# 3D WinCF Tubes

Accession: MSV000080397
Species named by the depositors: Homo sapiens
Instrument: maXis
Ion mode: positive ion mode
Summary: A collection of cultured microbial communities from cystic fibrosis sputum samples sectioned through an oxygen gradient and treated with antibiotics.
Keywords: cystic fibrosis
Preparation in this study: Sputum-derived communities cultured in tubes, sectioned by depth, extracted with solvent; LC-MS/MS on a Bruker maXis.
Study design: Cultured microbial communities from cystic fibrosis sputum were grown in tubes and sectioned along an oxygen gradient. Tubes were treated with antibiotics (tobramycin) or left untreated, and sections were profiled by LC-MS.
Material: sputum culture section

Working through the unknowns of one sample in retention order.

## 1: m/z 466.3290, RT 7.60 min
strong (>30%): 294.3164 [C20H40N+] 295.3186
medium (5-30%): 82.0539 84.0806 [C5H10N+] 98.9832 [H4O4P+] 120.0806 [C8H10N+] 125.0022 129.1003 137.0987 142.0231 151.0109 165.0780 166.9529 168.0375 198.0577 209.2105 259.1341 295.3552 312.3263 [C20H42NO+] 313.3232 319.2153 319.2881 324.2568 392.2927 [C20H43NO4P+ loss of C3H6O2] 404.3422 448.3026 464.3408 466.3318 [precursor]
ID: Tentatively the lipid LPE O-18:1 (C23H48NO6P, [M+H]+).

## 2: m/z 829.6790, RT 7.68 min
strong (>30%): 184.0738
medium (5-30%): 86.0928 104.0584 104.1042 109.1004 [C8H13+] 127.0597 146.9886 183.8742 185.0705 186.0812 263.2397 284.0279 341.2972 341.9292 366.1367 370.0077 387.1917 389.2323 403.2155 422.2150 445.2645 463.2745 689.6545 720.4204 769.4942 773.5098 829.6896
weak (<5%): 648.7927
ID: Best ion formula, uncertain: C47H94N2O7P+.

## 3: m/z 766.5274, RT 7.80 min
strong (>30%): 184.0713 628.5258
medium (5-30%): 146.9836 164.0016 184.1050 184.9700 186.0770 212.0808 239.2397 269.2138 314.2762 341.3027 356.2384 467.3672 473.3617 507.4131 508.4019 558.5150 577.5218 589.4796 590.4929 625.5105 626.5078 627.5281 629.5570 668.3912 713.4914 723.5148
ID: Losses from the precursor: C2H8NO4P to 625.5105, C6H8O6 to 590.4929.

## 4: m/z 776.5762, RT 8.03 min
strong (>30%): 184.0730
medium (5-30%): 109.1065 110.1055 114.0959 183.1873 183.9630 [C2H3NO7P+] 185.0712 186.0747 199.1330 [C11H19O3+] 203.1703 229.0533 245.1733 [C13H25O4+] 270.3120 285.0033 313.2700 [C19H37O3+] 314.2811 [C22H36N+] 340.3133 361.2724 [C23H37O3+] 497.3591 [C25H54O7P+] 531.5444 [C37H71O+] 534.7437 597.4906 [C39H65O4+] 633.5779 [C41H77O4+] 634.5905 721.4561 725.4865 771.0781 774.5523
ID: Likely the lipid PC 34:1;O (C42H82NO9P, [M+H]+).

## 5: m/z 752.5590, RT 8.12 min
strong (>30%): 184.0719
medium (5-30%): 81.0612 121.1038 125.0912 126.9994 135.1229 146.9799 166.0604 185.0760 186.0799 244.0859 247.2514 269.2276 [C20H29+] 287.3143 310.0009 331.2408 360.2955 361.2747 387.3001 441.2392 [C23H38O6P+] 463.2644 577.5060 578.5353 612.8989 613.4551 [C35H66O6P+] 613.5764 697.4781 727.5891
ID: Best ion formula, uncertain: C43H79NO7P+. Class: Glycerophospholipids.

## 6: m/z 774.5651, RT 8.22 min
strong (>30%): 184.0724
medium (5-30%): 86.0893 125.0003 [C2H6O4P+] 131.0343 [C5H7O4+] 149.1004 173.0229 185.0756 195.0033 [C5H8O6P+] 195.1286 264.2701 265.2437 293.2856 313.2709 [C19H37O3+] 321.2879 337.2798 339.2838 385.2638 490.2598 510.3722 [C29H53NO4P+] 531.5095 [C36H67O2+] 592.5344 630.5541 [C37H77NO4P+] 649.9135 725.5200 758.5609 760.5667 761.5913
weak (<5%): 125.9755
ID: Likely formula C42H80NO9P ([M+H]+, ion C42H81NO9P+).

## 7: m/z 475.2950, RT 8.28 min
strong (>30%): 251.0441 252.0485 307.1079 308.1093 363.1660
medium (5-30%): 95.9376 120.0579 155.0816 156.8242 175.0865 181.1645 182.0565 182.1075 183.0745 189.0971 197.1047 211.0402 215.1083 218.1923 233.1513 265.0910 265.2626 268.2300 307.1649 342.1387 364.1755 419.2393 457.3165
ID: Best ion formula, uncertain: C28H44O4P+. A better scan would help confirm this. Some main peaks are unassigned, so the spectrum may be mixed.

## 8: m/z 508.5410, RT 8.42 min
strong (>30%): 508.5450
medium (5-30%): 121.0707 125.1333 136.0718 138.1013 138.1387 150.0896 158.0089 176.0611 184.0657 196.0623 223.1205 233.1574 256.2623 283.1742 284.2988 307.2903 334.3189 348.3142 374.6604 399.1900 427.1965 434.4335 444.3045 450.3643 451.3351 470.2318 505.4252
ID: Best ion formula, uncertain: C34H70NO+. A better scan would help confirm this.

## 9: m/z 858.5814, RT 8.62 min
strong (>30%): 184.0728 675.6334 799.5039 [C43H76O11P+ loss of C3H9N] 858.5853 [precursor]
medium (5-30%): 86.0945 89.0504 122.1008 140.0681 189.1051 204.0864 [C8H14NO5+] 263.2427 266.2540 283.0171 284.1617 317.2484 [C21H33O2+] 522.2408 [C23H41NO10P+] 577.5146 [C37H69O4+] 601.5231 676.5170 676.6237 [C43H82NO4+] 711.5105 715.6418 756.5240 759.5616 800.5020 [C42H75NO11P+ loss of C4H10] 855.6885 856.5295 856.5848
ID: Best ion formula, uncertain: C46H85NO11P+. A better scan would help confirm this.

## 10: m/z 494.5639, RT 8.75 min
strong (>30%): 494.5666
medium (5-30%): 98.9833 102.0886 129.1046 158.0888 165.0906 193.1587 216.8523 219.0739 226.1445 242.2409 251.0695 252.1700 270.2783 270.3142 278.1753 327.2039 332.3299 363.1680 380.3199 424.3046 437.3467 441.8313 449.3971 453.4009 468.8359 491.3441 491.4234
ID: Best ion formula, uncertain: C34H72N+. A better scan would help confirm this. Some main peaks are unassigned, so the spectrum may be mixed.

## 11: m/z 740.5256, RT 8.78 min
strong (>30%): 164.0096 [C4H7NO4P+] 184.0738 603.5347 [C39H71O4+]
medium (5-30%): 83.0800 89.0581 95.0894 115.1091 145.9998 [C4H5NO3P+] 162.0072 165.0143 185.0746 186.0762 189.1602 306.1001 358.1026 [C15H21NO7P+] 378.2749 537.4909 597.4775 598.5173 [C39H68NO3+] 599.5048 [C39H67O4+] 600.4952 [C38H66NO4+] 601.2711 601.5159 [C39H69O4+] 602.5406 606.5372 683.4742 697.4899 740.5338
ID: Best ion formula, uncertain: C41H75NO8P+.

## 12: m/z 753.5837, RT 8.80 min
strong (>30%): 184.0730
medium (5-30%): 60.0244 86.0967 [C5H12N+] 137.1385 146.9827 [C4H4O4P+] 185.0856 195.0037 204.0881 269.2232 361.2763 362.2731 370.2380 [C23H32NO3+] 392.2786 441.2412 [C23H38O6P+] 496.3495 551.5076 563.5013 570.5157 571.5489 573.4792 590.9581 613.5416 634.6241 694.5105 [C40H73NO6P+ loss of C3H9N] 695.5132 [C39H72N2O6P+ loss of C4H10] 697.4786 698.4958 753.5817 [precursor]
ID: Best ion formula, uncertain: C43H82N2O6P+. A better scan would help confirm this.

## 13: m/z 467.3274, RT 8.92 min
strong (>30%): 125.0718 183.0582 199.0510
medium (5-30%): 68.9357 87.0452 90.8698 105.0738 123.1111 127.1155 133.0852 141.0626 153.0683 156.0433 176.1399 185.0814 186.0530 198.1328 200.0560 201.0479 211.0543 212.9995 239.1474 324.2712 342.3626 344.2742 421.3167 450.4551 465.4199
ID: By mass alone: 125.0718 C6H9N2O+, 87.0452 C4H7O2+.

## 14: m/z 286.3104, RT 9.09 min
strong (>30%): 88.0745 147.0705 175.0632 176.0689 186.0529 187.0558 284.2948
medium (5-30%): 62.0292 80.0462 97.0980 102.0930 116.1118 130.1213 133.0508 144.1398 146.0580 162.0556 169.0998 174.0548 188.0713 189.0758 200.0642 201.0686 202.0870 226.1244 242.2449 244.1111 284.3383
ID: Best ion formula, uncertain: C18H40NO+. Some main peaks are unassigned, so the spectrum may be mixed.

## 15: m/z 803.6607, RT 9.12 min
strong (>30%): 184.0728
medium (5-30%): 146.9801 185.0770 621.4837 [C34H70O7P+] 747.4929
weak (<5%): 86.0964 89.0561 104.1111 125.0008 147.0000 186.0837 200.0515 267.0006 489.2353 546.2839 603.5387 622.4902 623.5071 659.5989 660.5961 661.6158 745.4809 746.4930 749.5031 783.5193 784.5887 801.6925 803.6677 [precursor]
ID: Likely formula C45H91N2O7P ([M+H]+, ion C45H92N2O7P+). Class: Glycerophospholipids.

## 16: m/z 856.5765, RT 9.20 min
strong (>30%): 184.0723 305.9753
medium (5-30%): 86.0941 104.1050 109.1004 [C8H13+] 120.9614 142.0278 143.0102 [C2H8O5P+] 185.0748 185.0973 204.0839 259.1659 283.0240 396.2246 403.2993 411.2343 494.2568 559.3521 [C33H52O5P+] 577.5218 578.5231 732.5292 [C43H75NO6P+] 760.6034 794.5915 795.5967 797.4911 798.5215 852.5960 856.5837 [precursor]
ID: Best ion formula, uncertain: C50H83NO8P+. A better scan would help confirm this.

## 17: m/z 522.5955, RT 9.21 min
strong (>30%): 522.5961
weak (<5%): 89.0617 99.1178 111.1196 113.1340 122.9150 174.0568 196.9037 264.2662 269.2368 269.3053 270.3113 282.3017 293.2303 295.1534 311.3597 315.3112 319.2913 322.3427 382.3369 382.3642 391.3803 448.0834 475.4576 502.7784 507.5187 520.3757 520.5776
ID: Best ion formula, uncertain: C36H76N+.

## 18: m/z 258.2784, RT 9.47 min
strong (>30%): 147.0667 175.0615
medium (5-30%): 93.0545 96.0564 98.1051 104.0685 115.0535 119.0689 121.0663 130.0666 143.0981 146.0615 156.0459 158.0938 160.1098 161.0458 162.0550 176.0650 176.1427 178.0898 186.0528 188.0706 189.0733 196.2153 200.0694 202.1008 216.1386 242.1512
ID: No confident match or formula.

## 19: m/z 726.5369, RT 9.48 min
strong (>30%): 184.0743
medium (5-30%): 81.0682 [C6H9+] 87.0452 111.1185 142.1035 146.9826 [C4H4O4P+] 164.0094 [C4H7NO4P+] 183.2062 185.0749 219.1086 247.2384 269.2237 [C20H29+] 306.2699 337.2736 [C21H37O3+] 339.2884 [C21H39O3+] 361.2674 362.2733 537.4731 542.4853 544.5012 545.4593 573.4751 585.5174 666.4690 681.4787 [C39H70O7P+ loss of C2H7N] 685.4194 686.4358 724.8178
ID: Best ion formula, uncertain: C41H77NO7P+. A better scan would help confirm this.
